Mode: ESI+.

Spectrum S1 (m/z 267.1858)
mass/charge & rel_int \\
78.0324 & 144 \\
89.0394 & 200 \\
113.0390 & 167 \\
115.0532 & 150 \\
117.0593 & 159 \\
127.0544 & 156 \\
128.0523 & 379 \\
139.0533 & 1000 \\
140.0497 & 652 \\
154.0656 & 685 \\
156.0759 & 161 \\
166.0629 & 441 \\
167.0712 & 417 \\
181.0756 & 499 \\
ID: Likely calcium adduct ion: CaC14H29NO+. Retention 100 s.

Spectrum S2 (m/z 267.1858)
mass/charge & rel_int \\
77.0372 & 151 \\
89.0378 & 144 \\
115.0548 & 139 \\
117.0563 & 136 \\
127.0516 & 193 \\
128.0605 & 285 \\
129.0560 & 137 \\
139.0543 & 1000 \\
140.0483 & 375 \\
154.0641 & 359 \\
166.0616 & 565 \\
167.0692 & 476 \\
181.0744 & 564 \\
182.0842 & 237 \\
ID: Likely calcium adduct ion: CaC14H29NO+. Retention 100 s.

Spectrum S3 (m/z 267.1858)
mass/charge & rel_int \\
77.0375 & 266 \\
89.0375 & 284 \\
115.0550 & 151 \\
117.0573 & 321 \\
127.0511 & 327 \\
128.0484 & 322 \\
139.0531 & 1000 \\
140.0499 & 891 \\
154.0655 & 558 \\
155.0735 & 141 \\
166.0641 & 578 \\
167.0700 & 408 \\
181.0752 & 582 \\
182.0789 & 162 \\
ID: Likely calcium adduct ion: CaC14H29NO+. Retention 101 s.

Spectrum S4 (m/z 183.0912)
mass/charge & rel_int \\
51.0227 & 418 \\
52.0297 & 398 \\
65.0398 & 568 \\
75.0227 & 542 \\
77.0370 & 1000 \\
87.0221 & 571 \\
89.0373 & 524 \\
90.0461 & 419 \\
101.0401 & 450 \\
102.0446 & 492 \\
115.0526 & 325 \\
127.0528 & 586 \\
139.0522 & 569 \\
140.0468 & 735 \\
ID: C12H11N2+; most likely C12H10N2 as [M+H]+. No structure assigned. A better scan would help confirm this. Retention 102 s.
Fragment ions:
- m/z 139.0522 C11H7+ (CH4N2 lost)
- m/z 127.0528 C10H7+ (C2H4N2 lost)
- m/z 115.0526 C9H7+ (C3H4N2 lost)
- m/z 89.0373 C7H5+ (C5H6N2 lost)
- m/z 77.0370 C6H5+
- m/z 65.0398 C5H5+
- m/z 51.0227 C4H3+
Structure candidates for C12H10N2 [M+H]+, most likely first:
- 5,10-dihydrophenazine, c1ccc2c(c1)Nc1ccccc1N2: 7%
- 9H-carbazol-3-amine, Nc1ccc2[nH]c3ccccc3c2c1: 5%
- not listed: 88%

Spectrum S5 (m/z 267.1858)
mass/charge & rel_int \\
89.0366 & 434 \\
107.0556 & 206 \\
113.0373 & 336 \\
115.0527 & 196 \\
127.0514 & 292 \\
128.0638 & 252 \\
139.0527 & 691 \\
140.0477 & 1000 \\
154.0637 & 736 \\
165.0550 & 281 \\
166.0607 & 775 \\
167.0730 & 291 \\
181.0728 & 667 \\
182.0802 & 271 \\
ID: Likely calcium adduct ion: CaC14H29NO+. Retention 103 s.

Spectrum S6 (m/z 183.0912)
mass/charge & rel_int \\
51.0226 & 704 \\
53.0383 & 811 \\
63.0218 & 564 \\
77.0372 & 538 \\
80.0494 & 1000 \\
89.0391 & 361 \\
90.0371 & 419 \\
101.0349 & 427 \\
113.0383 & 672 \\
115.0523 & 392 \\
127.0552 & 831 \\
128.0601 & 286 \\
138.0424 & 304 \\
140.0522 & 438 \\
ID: C12H11N2+; most likely C12H10N2 as [M+H]+. No structure assigned. A better scan would help confirm this. Retention 104 s.
Fragment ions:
- m/z 127.0552 C10H7+ (C2H4N2 lost)
- m/z 115.0523 C9H7+ (C3H4N2 lost)
- m/z 113.0383 C9H5+ (C3H6N2 lost)
- m/z 89.0391 C7H5+ (C5H6N2 lost)
- m/z 80.0494 C5H6N+
- m/z 77.0372 C6H5+
- m/z 63.0218 C5H3+
- m/z 53.0383 C4H5+
- m/z 51.0226 C4H3+
Structure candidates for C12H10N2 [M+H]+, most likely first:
- 5,10-dihydrophenazine, c1ccc2c(c1)Nc1ccccc1N2: 18%
- 9H-carbazol-3-amine, Nc1ccc2[nH]c3ccccc3c2c1: 3%
- not listed: 79%

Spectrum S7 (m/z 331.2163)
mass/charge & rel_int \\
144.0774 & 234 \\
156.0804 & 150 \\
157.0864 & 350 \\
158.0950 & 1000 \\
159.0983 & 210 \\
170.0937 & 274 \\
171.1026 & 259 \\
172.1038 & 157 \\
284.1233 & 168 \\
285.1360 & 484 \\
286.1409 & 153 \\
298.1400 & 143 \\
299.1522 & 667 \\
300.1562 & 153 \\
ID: Tentative composition C23H27N2+. A better scan would help confirm this. Some main peaks are unassigned, so the spectrum may be mixed. Retention 105 s.

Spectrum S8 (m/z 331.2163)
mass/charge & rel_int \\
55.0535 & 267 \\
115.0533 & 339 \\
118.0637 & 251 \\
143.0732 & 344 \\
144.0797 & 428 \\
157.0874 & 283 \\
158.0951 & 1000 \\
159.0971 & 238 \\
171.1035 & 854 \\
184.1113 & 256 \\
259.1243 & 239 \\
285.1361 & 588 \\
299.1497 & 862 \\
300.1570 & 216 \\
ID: Tentatively CN1C(=CC2=[N+](C)c3ccccc3C2(C)C)C(C)(C)c2ccccc21 (C23H27N2, [M]+). Retention 106 s.
Fragment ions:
- m/z 259.1243 C18H15N2+ (C5H12 lost)
- m/z 184.1113 C13H14N+
- m/z 158.0951 C11H12N+
- m/z 144.0797 C10H10N+
- m/z 118.0637 C8H8N+
- m/z 115.0533 C9H7+
- m/z 55.0535 C4H7+
Structure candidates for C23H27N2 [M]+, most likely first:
- CN1C(=CC2=[N+](C)c3ccccc3C2(C)C)C(C)(C)c2ccccc21: 58%
- not listed: 42%

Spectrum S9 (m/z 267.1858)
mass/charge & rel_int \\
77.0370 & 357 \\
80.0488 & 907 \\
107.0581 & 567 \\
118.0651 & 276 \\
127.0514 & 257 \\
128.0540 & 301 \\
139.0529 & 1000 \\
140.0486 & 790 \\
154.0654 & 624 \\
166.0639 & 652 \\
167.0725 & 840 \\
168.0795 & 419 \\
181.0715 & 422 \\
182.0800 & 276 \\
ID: The ion is C18H23N2+. A better scan would help confirm this. Retention 106 s.
Fragment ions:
- m/z 168.0795 C12H10N+ (C6H13N lost)
- m/z 166.0639 C12H8N+
- m/z 154.0654 C11H8N+
- m/z 140.0486 C10H6N+
- m/z 139.0529 C11H7+
- m/z 118.0651 C8H8N+
- m/z 80.0488 C5H6N+
- m/z 77.0370 C6H5+

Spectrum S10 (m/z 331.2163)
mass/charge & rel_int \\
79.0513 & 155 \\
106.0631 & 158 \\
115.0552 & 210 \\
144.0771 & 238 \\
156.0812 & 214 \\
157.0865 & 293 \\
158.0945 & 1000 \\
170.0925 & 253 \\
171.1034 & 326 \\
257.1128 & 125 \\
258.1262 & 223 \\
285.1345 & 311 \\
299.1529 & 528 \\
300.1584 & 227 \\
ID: Tentatively CN1C(=CC2=[N+](C)c3ccccc3C2(C)C)C(C)(C)c2ccccc21 (C23H27N2, [M]+). Retention 106 s.
Fragment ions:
- m/z 258.1262 C19H16N+ (C4H11N lost)
- m/z 158.0945 C11H12N+
- m/z 156.0812 C11H10N+
- m/z 115.0552 C9H7+
Structure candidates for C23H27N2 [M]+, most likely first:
- CN1C(=CC2=[N+](C)c3ccccc3C2(C)C)C(C)(C)c2ccccc21: 57%
- not listed: 43%

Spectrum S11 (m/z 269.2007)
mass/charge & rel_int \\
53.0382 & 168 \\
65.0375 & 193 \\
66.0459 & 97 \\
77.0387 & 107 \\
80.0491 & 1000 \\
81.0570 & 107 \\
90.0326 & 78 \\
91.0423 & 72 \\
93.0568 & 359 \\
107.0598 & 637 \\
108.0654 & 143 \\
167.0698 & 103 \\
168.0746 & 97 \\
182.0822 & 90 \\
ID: [M+H]+ of C18H24N2, probably 6PPD, CC(C)CC(C)Nc1ccc(Nc2ccccc2)cc1. Retention 107 s.
Fragment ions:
- m/z 107.0598 C6H7N2+
- m/z 90.0326 C6H4N+
- m/z 80.0491 C5H6N+
- m/z 77.0387 C6H5+ phenyl
- m/z 65.0375 C5H5+
- m/z 53.0382 C4H5+
Structure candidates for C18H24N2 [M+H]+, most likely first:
- 6PPD, CC(C)CC(C)Nc1ccc(Nc2ccccc2)cc1: 88%
- 4-N-hexan-2-yl-1-N-phenylbenzene-1,4-diamine, CCCCC(C)Nc1ccc(Nc2ccccc2)cc1: 4%
- not listed: 8%

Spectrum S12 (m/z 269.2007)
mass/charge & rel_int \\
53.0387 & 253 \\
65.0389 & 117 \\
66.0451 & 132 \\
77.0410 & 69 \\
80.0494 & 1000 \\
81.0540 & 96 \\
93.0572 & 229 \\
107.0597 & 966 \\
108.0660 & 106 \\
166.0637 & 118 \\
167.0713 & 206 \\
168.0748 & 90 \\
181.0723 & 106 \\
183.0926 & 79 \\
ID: [M+H]+ of C18H24N2, probably 6PPD, CC(C)CC(C)Nc1ccc(Nc2ccccc2)cc1. Likely class: Organonitrogen compounds. Retention 107 s.
Fragment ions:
- m/z 183.0926 C12H11N2+ (C6H14 lost)
- m/z 107.0597 C6H7N2+
- m/z 80.0494 C5H6N+
- m/z 65.0389 C5H5+
- m/z 53.0387 C4H5+
Structure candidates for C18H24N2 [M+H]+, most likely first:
- 6PPD, CC(C)CC(C)Nc1ccc(Nc2ccccc2)cc1: 89%
- 4-N-hexan-2-yl-1-N-phenylbenzene-1,4-diamine, CCCCC(C)Nc1ccc(Nc2ccccc2)cc1: 4%
- not listed: 7%

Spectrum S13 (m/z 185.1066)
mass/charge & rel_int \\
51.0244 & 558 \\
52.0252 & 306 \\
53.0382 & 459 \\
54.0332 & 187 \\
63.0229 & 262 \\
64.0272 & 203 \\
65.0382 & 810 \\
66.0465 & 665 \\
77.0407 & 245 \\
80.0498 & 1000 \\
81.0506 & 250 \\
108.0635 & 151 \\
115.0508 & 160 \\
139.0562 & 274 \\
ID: C12H13N2+; most likely C12H12N2 as [M+H]+. No structure assigned. A better scan would help confirm this. Retention 108 s.
Fragment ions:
- m/z 80.0498 C5H6N+
- m/z 65.0382 C5H5+
- m/z 63.0229 C5H3+
- m/z 54.0332 C3H4N+
- m/z 53.0382 C4H5+
Structure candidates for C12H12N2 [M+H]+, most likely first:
- N-Phenyl-1,4-benzenediamine, Nc1ccc(Nc2ccccc2)cc1: 13%
- 2-N-phenylbenzene-1,2-diamine, Nc1ccccc1Nc1ccccc1: 6%
- not listed: 81%

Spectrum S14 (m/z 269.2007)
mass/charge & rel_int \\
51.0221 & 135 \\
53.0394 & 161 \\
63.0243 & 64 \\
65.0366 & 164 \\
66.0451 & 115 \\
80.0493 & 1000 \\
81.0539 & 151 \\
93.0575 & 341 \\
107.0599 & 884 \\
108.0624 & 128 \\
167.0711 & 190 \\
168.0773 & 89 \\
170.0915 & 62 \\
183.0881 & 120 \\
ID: [M+H]+ of C18H24N2, probably 6PPD, CC(C)CC(C)Nc1ccc(Nc2ccccc2)cc1. Likely class: Organonitrogen compounds. Retention 108 s.
Fragment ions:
- m/z 107.0599 C6H7N2+
- m/z 80.0493 C5H6N+
- m/z 63.0243 C5H3+
- m/z 53.0394 C4H5+
- m/z 51.0221 C4H3+
Structure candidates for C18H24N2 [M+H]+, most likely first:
- 6PPD, CC(C)CC(C)Nc1ccc(Nc2ccccc2)cc1: 88%
- 4-N-hexan-2-yl-1-N-phenylbenzene-1,4-diamine, CCCCC(C)Nc1ccc(Nc2ccccc2)cc1: 4%
- not listed: 8%

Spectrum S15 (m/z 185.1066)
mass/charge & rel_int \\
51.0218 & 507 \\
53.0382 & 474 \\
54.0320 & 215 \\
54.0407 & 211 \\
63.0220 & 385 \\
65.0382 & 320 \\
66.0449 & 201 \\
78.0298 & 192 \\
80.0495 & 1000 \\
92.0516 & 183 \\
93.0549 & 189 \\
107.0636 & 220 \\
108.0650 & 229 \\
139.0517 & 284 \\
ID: C12H13N2+; most likely C12H12N2 as [M+H]+. No structure assigned. A better scan would help confirm this. Retention 109 s.
Fragment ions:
- m/z 80.0495 C5H6N+
- m/z 65.0382 C5H5+
- m/z 63.0220 C5H3+
- m/z 54.0320 C3H4N+
- m/z 53.0382 C4H5+
- m/z 51.0218 C4H3+
Structure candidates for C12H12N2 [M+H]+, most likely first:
- N-Phenyl-1,4-benzenediamine, Nc1ccc(Nc2ccccc2)cc1: 13%
- 2-N-phenylbenzene-1,2-diamine, Nc1ccccc1Nc1ccccc1: 6%
- not listed: 81%

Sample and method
Organism or sample type: Antarctic bacteria
MS platform: Agilent QTOF
Medium: ISP4
Treatment: lipopolysaccharide (LPS)
Data set: Genomic and metabolomic analysis of Antarctic bacteria revealed culture and elicitation conditions for the production of antimicrobial compounds
